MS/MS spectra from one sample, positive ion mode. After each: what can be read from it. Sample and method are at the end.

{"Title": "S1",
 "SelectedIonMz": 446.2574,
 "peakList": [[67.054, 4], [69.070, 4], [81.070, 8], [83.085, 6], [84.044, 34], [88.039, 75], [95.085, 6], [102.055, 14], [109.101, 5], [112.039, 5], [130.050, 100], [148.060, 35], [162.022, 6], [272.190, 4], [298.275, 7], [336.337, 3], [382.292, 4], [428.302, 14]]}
Tentative formulas, best first: C22H40NO6S+ (81% of fragment height). Under C22H40NO6S+: fragment formulas: 162.022 C5H8NO3S+, 148.060 C5H10NO4+, 130.050 C5H8NO3+, 112.039 C5H6NO2+, 109.101 C8H13+, 102.055 C4H8NO2+, 95.085 C7H11+, 88.039 C3H6NO2+, 84.044 C4H6NO+, 83.085 C6H11+, 81.070 C6H9+. Retention 452 s.

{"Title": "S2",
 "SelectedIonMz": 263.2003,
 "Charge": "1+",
 "peakList": [[55.054, 13, "C4H7+"], [67.054, 49, "C5H7+"], [69.070, 13, "C5H9+"], [79.054, 59, "C6H7+"], [81.070, 78, "C6H9+"], [83.086, 13, "C6H11+"], [91.054, 30, "C7H7+"], [93.070, 100, "C7H9+"], [95.049, 11, "C6H7O+"], [95.085, 52, "C7H11+"], [97.065, 18, "C6H9O+"], [105.069, 27, "C8H9+"], [107.085, 68, "C8H11+"], [109.101, 15, "C8H13+"], [119.086, 19, "C9H11+"], [121.101, 51, "C9H13+"], [133.101, 18, "C10H13+"], [135.117, 73, "C10H15+"], [145.102, 19, "C11H13+"], [147.117, 15, "C11H15+"], [161.133, 11, "C12H17+"], [263.202, 20, "precursor"]]}
A weak lead: FA 17:3;O, C17H28O3, [M+H-H2O]+. Retention 453 s.

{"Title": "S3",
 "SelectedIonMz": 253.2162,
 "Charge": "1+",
 "peakList": [[55.054, 78, "C4H7+"], [57.070, 17, "C4H9+"], [67.054, 25, "C5H7+"], [69.070, 100, "C5H9+"], [79.054, 9, "C6H7+"], [81.070, 47, "C6H9+"], [83.085, 43, "C6H11+"], [91.054, 8, "C7H7+"], [93.070, 14, "C7H9+"], [95.085, 54, "C7H11+"], [97.101, 34, "C7H13+"], [105.070, 11, "C8H9+"], [107.085, 11, "C8H11+"], [109.101, 25, "C8H13+"], [111.117, 10, "C8H15+"], [119.086, 10, "C9H11+"], [121.101, 14, "C9H13+"], [123.117, 12, "C9H15+"], [133.101, 10, "C10H13+"], [135.117, 9, "C10H15+"], [147.117, 12], [161.133, 14]]}
A weak lead: FA 16:1;O, C16H30O3, [M+H-H2O]+. Retention 501 s.

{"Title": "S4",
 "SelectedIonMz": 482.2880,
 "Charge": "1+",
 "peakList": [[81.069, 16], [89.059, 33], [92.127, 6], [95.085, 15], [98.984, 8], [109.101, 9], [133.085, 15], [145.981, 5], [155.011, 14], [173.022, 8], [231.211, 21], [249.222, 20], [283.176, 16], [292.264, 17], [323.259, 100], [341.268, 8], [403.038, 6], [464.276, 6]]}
Small ions: 133.085 C6H13O3+, 109.101 C8H13+, 95.085 C7H11+, 89.059 C4H9O2+, 81.069 C6H9+. Possible markers: 89.059 (polyethylene glycol unit). Retention 508 s.

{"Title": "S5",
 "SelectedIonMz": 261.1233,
 "peakList": [[55.054, 6, "C4H7+"], [67.054, 12, "C5H7+"], [68.049, 16, "C4H6N+"], [70.065, 38, "C4H8N+"], [79.054, 13, "C6H7+"], [81.070, 9, "C6H9+"], [86.060, 34, "C4H8NO+"], [91.054, 21, "C7H7+"], [93.069, 7, "C7H9+"], [98.060, 10, "C5H8NO+"], [105.070, 10, "C8H9+"], [107.049, 20, "C7H7O+"], [114.055, 14, "C5H8NO2+"], [117.070, 6, "C9H9+"], [119.085, 11, "C9H11+"], [120.081, 100, "C8H10N+"], [121.101, 9, "C9H13+"], [131.085, 7, "C10H11+"], [133.102, 11, "C10H13+"], [136.076, 33, "C8H10NO+"], [149.096, 11, "C10H13O+"], [261.125, 11, "precursor"]]}
Likely formula C14H16N2O3 ([M+H]+, ion C14H17N2O3+). Class: Carboxylic acids and derivatives. Retention 509 s.
Structure candidates for C14H16N2O3 [M+H]+, most likely first: 0.30 cyclo(Phe-4-Hyp), O=C1C(Cc2ccccc2)N=C(O)C2CC(O)CN12; 0.27 cyclo(tyrosyl-prolyl), O=C1NC(Cc2ccc(O)cc2)C(=O)N2CCCC12; 0.09 cyclo(-L-Phe-D-6-Hyp), O=C1C(Cc2ccccc2)N=C(O)C2(O)CCCN12; 0.03 O=C1NC(Cc2ccccc2)C(=O)N2CCC(O)C12; 0.31 not listed

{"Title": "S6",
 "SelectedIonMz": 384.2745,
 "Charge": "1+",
 "peakList": [[69.070, 6, "C5H9+"], [81.070, 7, "C6H9+"], [84.044, 57, "C4H6NO+"], [86.096, 13, "C5H12N+"], [90.874, 5], [95.085, 7, "C7H11+"], [102.055, 26, "C4H8NO2+"], [130.050, 100, "C5H8NO3+"], [148.061, 84, "C5H10NO4+"], [149.171, 4], [157.097, 35], [198.171, 5], [225.161, 27], [251.219, 4], [252.236, 4], [283.263, 4, "C18H35O2+"], [338.032, 4]]}
A weak lead: FA 16:1 amide of glutamic acid, C21H37NO5, [M+H]+. Retention 510 s.

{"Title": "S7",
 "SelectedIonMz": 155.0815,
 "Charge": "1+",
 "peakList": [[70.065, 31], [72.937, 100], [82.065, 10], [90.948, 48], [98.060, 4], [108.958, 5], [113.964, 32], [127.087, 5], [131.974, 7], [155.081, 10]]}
Best ion formula, uncertain: C7H11N2O2+. Much of the strong signal is not assigned to this ion. Retention 517 s.

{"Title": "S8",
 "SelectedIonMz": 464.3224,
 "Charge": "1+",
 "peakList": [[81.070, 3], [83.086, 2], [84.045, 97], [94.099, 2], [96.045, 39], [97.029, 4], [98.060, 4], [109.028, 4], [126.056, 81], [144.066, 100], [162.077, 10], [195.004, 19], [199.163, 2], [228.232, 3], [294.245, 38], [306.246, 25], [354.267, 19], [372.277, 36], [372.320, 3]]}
Small ions: 162.077 C7H8N5+, 96.045 C5H6NO+, 84.045 C4H6NO+. Possible markers: 84.045 (glutamate or glutamine fragment). Retention 537 s.

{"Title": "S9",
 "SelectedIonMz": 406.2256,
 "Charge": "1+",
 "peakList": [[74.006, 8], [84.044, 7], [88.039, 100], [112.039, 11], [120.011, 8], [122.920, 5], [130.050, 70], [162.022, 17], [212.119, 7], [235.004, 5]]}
Tentative formulas, best first: C19H36NO6S+ (89% of fragment height). If right, neutral C19H35NO6S, [M+H]+. Under C19H36NO6S+: peaks explained: 162.022 C5H8NO3S+, 130.050 C5H8NO3+, 120.011 C3H6NO2S+, 112.039 C5H6NO2+, 88.039 C3H6NO2+, 84.044 C4H6NO+, 74.006 C2H4NS+. Retention 540 s.

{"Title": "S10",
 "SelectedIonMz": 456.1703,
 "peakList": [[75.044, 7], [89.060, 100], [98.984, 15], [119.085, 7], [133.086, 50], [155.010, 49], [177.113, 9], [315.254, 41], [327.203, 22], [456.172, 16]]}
Small ions: 133.086 C6H13O3+, 119.085 C9H11+, 89.060 C4H9O2+, 75.044 C3H7O2+. Possible markers: 133.086 (polyethylene glycol unit), 89.060 (polyethylene glycol unit). Retention 552 s.

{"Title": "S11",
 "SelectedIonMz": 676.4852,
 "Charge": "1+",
 "peakList": [[87.044, 10, "C4H7O2+"], [89.059, 100, "C4H9O2+"], [133.086, 59, "C6H13O3+"], [177.113, 10, "C8H17O4+"], [188.770, 6], [188.858, 6], [431.112, 6], [547.331, 9, "C24H51O13+"]]}
[M+NH4]+ of C32H66O13; best candidate, uncertain: CCCCCCCCOCCOCCOCCOCCOCCOCCOCCOCCOCCOCCOCCOCCO. Class: Organooxygen compounds. Retention 554 s.
Structure candidates for C32H66O13 [M+NH4]+, most likely first: 0.69 CCCCCCCCOCCOCCOCCOCCOCCOCCOCCOCCOCCOCCOCCOCCO; 0.31 not listed

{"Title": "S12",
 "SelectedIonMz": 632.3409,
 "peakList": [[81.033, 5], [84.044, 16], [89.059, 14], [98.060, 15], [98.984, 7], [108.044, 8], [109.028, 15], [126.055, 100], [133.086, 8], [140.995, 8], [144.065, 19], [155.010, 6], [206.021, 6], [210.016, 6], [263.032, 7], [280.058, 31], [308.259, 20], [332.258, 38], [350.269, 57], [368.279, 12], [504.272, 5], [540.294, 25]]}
Small ions: 144.065 C6H10NO3+, 133.086 C6H13O3+, 126.055 C6H8NO2+, 109.028 C6H5O2+, 108.044 C6H6NO+, 98.060 C5H8NO+, 89.059 C4H9O2+, 84.044 C4H6NO+, 81.033 C5H5O+. Possible markers: 84.044 (glutamate or glutamine fragment). Tentative formulas, best first: C32H51NNaO10+ (100% of fragment height). Retention 556 s.

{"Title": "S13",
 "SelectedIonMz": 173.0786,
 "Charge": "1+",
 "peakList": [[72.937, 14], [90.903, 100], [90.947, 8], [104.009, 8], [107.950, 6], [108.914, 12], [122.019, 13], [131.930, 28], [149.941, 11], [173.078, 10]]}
Likely inorganic or metal-containing ion. Retention 556 s.

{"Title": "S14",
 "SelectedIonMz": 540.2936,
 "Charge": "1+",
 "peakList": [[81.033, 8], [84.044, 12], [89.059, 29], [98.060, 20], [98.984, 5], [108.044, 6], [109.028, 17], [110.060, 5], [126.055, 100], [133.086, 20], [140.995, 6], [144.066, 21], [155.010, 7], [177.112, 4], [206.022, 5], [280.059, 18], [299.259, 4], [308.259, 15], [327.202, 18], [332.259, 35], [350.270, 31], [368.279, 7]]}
Tentative formulas, best first: C24H47NO10P+ (95% of fragment height); C29H43NNaO7+ (92% of fragment height). Under C24H47NO10P+: fragments: 368.279 C21H38NO4+, 350.270 C21H36NO3+, 332.259 C21H34NO2+, 206.022 C6H9NO5P+, 155.010 C3H8O5P+, 144.066 C6H10NO3+, 140.995 C2H6O5P+, 133.086 C6H13O3+, 126.055 C6H8NO2+, 110.060 C6H8NO+, 109.028 C6H5O2+, 108.044 C6H6NO+, 98.984 H4O4P+, 98.060 C5H8NO+, 89.059 C4H9O2+, 84.044 C4H6NO+, 81.033 C5H5O+. Retention 557 s.

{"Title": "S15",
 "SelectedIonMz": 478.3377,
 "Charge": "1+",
 "peakList": [[84.044, 90, "C4H6NO+"], [95.085, 2], [96.044, 39, "C5H6NO+"], [98.060, 4], [109.028, 3], [126.055, 74, "C6H8NO2+"], [127.039, 2], [144.066, 100, "C6H10NO3+"], [162.076, 4, "C6H12NO4+"], [242.248, 2], [308.259, 36], [320.259, 22], [350.270, 2], [368.279, 21, "C21H38NO4+"], [386.290, 35, "C21H40NO5+ (loss of C3H8O3)"]]}
Best ion formula, uncertain: C24H48NO8+. Retention 559 s.

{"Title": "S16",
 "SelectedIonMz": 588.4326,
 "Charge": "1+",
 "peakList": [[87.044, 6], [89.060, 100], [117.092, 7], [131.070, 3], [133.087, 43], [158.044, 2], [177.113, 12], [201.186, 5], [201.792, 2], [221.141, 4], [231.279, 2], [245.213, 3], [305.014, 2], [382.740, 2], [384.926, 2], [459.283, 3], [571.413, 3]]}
Small ions: 89.060 C4H9O2+, 87.044 C4H7O2+. Possible markers: 89.060 (polyethylene glycol unit). Retention 563 s.

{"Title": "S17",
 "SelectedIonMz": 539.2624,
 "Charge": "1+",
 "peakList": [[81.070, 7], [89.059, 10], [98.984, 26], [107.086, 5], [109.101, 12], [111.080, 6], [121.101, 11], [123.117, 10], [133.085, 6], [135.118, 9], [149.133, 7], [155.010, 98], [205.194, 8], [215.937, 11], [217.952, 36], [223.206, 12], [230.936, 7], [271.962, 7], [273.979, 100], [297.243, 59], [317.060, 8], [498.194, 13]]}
Ion formula C24H44O11P+; adduct and structure open. Retention 586 s.

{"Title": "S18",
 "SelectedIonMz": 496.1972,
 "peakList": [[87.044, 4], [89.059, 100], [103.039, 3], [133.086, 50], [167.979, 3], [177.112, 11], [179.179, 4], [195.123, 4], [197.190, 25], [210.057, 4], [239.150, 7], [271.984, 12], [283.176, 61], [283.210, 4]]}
Small ions: 133.086 C6H13O3+, 89.059 C4H9O2+. Possible markers: 133.086 (polyethylene glycol unit), 89.059 (polyethylene glycol unit). Retention 588 s.

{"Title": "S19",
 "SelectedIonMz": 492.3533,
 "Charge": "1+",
 "peakList": [[84.044, 85, "C4H6NO+"], [96.044, 41, "C5H6NO+"], [97.028, 2], [98.060, 5, "C5H8NO+"], [109.029, 4, "C6H5O2+"], [126.055, 75, "C6H8NO2+"], [127.039, 2], [144.066, 100, "C6H10NO3+"], [162.076, 4], [256.263, 3], [322.274, 32, "C20H36NO2+"], [334.274, 21, "C21H36NO2+"], [382.295, 21, "C22H40NO4+"], [400.306, 34, "C22H42NO5+ (loss of CH9NaO3)"]]}
Best ion formula, uncertain: C23H51NNaO8+. This ion alone may not settle the call. Retention 591 s.

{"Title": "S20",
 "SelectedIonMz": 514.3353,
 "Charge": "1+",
 "peakList": [[71.085, 16, "C5H11+"], [73.065, 5, "C4H9O+"], [83.086, 3], [85.101, 9, "C6H13+"], [87.044, 5, "C4H7O2+"], [89.059, 100, "C4H9O2+"], [117.091, 6, "C6H13O2+"], [133.086, 47, "C6H13O3+"], [177.112, 11, "C8H17O4+"], [195.122, 2], [215.200, 6, "C13H27O2+"], [221.138, 3], [239.148, 3], [242.933, 3], [259.225, 3], [283.176, 4], [300.278, 3], [327.202, 4, "C14H31O8+"], [371.228, 9], [497.371, 5], [512.081, 3], [514.336, 50, "precursor"]]}
Likely formula C25H49NO8 ([M+Na]+, ion C25H49NNaO8+). This ion alone may not settle the call. Retention 591 s.

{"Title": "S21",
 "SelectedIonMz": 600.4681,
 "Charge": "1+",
 "peakList": [[87.044, 7, "C4H7O2+"], [89.059, 100, "C4H9O2+"], [131.070, 2], [133.086, 64, "C6H13O3+"], [177.112, 12, "C8H17O4+"], [195.122, 2], [221.138, 3], [239.149, 3], [283.176, 3], [327.202, 3], [371.227, 6, "C16H35O9+"], [415.255, 32, "C18H39O10+"], [600.471, 2, "precursor"]]}
Likely Polidocanol, CCCCCCCCCCCCOCCOCCOCCOCCOCCOCCOCCOCCOCCO or a close isomer (C30H62O10, [M+NH4]+). Retention 595 s.
Structure candidates for C30H62O10 [M+NH4]+, most likely first: 0.86 Polidocanol, CCCCCCCCCCCCOCCOCCOCCOCCOCCOCCOCCOCCOCCO; 0.14 not listed

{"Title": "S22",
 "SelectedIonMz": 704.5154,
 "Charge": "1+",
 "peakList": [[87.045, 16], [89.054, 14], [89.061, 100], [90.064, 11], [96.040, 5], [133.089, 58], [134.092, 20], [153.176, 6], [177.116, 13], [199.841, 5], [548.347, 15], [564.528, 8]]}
Best ion formula, uncertain: C34H74NO13+. Much of the strong signal is not assigned to this ion. Retention 603 s.

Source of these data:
Source: Amycolatopsis japonicum
Instrument: Orbitrap ID-X
Preparation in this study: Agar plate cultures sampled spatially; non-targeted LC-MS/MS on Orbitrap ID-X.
Setting: agar plate
Genotype: EDDS gene deletion mutant
Project: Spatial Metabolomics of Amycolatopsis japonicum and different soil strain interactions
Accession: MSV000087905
